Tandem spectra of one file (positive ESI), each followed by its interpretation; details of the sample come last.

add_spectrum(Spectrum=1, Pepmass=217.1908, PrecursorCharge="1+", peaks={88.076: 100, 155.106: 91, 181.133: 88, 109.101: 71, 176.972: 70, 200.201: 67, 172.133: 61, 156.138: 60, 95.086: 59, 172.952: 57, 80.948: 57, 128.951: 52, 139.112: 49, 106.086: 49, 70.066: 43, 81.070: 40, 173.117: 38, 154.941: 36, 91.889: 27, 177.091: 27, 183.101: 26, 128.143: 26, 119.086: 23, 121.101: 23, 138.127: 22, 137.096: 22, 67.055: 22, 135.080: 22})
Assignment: Ion formula probably C11H25N2O2+. Another ion of the same compound would help confirm this. RT 3.1 min.

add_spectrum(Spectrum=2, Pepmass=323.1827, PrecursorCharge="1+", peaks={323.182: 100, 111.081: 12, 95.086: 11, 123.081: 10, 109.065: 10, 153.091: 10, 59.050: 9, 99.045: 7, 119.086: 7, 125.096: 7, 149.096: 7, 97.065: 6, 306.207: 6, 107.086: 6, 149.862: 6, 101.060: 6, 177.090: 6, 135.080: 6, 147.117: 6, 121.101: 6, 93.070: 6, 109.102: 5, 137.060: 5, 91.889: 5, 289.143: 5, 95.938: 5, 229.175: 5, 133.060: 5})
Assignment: Ion formula probably C16H28NaO5+. Another ion of the same compound would help confirm this. (p = 0.58). RT 3.1 min.
Peak formulas, by exact mass: 323.182: C16H28NaO5+ (precursor); 177.090: C11H13O2+; 153.091: C9H13O2+; 149.096: C10H13O+; 147.117: C11H15+; 137.060: C8H9O2+; 135.080: C9H11O+; 125.096: C8H13O+; 123.081: C8H11O+; 121.101: C9H13+; 119.086: C9H11+; 111.081: C7H11O+; 109.102: C8H13+; 109.065: C7H9O+; 107.086: C8H11+; 101.060: C5H9O2+; 99.045: C5H7O2+; 97.065: C6H9O+; 95.086: C7H11+; 93.070: C7H9+; 59.050: C3H7O+

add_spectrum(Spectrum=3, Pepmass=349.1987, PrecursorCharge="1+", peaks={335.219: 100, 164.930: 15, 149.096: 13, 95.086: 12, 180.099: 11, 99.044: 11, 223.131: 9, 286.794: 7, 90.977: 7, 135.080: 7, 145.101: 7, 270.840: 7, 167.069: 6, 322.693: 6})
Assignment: Fragments with one fitting formula: 145.101 C11H13+, 99.044 C5H7O2+, 95.086 C7H11+. RT 3.1 min.

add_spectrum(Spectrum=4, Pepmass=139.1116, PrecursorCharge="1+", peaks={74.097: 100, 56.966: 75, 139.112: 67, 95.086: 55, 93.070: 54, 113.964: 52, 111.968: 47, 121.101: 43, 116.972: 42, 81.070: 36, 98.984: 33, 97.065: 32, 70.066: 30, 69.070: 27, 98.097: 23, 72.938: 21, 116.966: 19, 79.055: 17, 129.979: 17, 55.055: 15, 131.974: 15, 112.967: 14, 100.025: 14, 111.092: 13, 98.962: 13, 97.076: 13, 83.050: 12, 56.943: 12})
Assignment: Losses from the precursor: H2O to 121.101, C3H6 to 97.065, C2H6O to 93.070, C4H8 to 83.050. Fragments with one fitting formula: 121.101 C9H13+, 111.092 C6H11N2+, 98.097 C6H12N+, 97.076 C5H9N2+, 97.065 C6H9O+, 95.086 C7H11+, 93.070 C7H9+, 83.050 C5H7O+, 81.070 C6H9+, 79.055 C6H7+. RT 3.1 min.

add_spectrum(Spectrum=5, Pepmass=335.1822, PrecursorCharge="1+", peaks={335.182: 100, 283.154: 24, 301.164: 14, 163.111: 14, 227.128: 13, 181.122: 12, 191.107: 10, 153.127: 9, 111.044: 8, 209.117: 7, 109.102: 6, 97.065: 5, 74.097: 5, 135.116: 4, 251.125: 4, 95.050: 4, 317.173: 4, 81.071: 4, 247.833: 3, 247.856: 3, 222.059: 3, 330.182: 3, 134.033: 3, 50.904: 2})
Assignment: C17H28NaO5+; most likely C17H28O5 as [M+Na]+. No structure assigned. A better scan would help confirm this. (p = 0.71). RT 3.1 min.
Peak formulas, by exact mass: 335.182: C17H28NaO5+ (precursor); 317.173: C17H26NaO4+ (H2O lost); 283.154: C15H23O5+ (C2H5Na lost); 251.125: C12H20NaO4+ (C5H8O lost); 227.128: C12H19O4+; 209.117: C12H17O3+; 191.107: C12H15O2+; 181.122: C11H17O2+; 163.111: C11H15O+; 153.127: C10H17O+; 135.116: C10H15+; 111.044: C6H7O2+; 109.102: C8H13+; 97.065: C6H9O+; 95.050: C6H7O+; 81.071: C6H9+
Possible structures for C17H28O5 [M+Na]+ (probability): Arteether, CCOC1OC2OC3(C)CCC4C(C)CCC(C1C)C24OO3 (24%); something else (76%)

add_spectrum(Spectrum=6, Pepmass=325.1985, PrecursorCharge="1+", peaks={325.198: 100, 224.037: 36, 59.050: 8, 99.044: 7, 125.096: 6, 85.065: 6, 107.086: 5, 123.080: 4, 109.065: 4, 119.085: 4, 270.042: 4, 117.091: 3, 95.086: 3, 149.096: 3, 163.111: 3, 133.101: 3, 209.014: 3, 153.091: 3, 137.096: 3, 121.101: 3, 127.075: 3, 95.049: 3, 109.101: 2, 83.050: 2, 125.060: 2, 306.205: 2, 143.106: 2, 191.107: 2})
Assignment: Ion formula probably C16H30NaO5+. Another ion of the same compound would help confirm this. (p = 0.70). RT 3.1 min.
Peak formulas, by exact mass: 325.198: C16H30NaO5+ (precursor); 163.111: C11H15O+; 153.091: C9H13O2+; 149.096: C10H13O+; 143.106: C8H15O2+; 137.096: C9H13O+; 133.101: C10H13+; 127.075: C7H11O2+; 125.096: C8H13O+; 125.060: C7H9O2+; 123.080: C8H11O+; 121.101: C9H13+; 119.085: C9H11+; 117.091: C6H13O2+; 109.101: C8H13+; 109.065: C7H9O+; 107.086: C8H11+; 99.044: C5H7O2+; 95.086: C7H11+; 95.049: C6H7O+; 85.065: C5H9O+; 83.050: C5H7O+; 59.050: C3H7O+

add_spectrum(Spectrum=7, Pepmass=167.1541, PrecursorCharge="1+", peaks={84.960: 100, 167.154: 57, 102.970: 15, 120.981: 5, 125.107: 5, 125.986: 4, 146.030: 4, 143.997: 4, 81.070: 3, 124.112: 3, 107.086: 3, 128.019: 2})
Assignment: Ion formula probably C10H19N2+. This spectrum alone may not be enough to confirm it. Much of the strong signal is not assigned to this ion. RT 3.1 min.

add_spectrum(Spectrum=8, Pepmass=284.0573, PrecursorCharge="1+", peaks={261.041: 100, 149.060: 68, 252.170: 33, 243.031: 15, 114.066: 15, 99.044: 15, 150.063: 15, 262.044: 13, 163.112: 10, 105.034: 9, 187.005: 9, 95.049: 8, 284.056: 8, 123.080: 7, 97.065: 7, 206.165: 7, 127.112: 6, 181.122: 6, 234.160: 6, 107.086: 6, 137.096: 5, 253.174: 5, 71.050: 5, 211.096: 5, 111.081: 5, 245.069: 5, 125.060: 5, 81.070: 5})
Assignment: Fragments with one fitting formula: 137.096 C9H13O+, 123.080 C8H11O+, 111.081 C7H11O+, 107.086 C8H11+, 99.044 C5H7O2+, 97.065 C6H9O+, 95.049 C6H7O+. RT 3.1 min.

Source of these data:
Species: Homo sapiens
Mass spectrometer: Q Exactive
Study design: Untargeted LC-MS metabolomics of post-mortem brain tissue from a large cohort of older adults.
Material: brain tissue
Data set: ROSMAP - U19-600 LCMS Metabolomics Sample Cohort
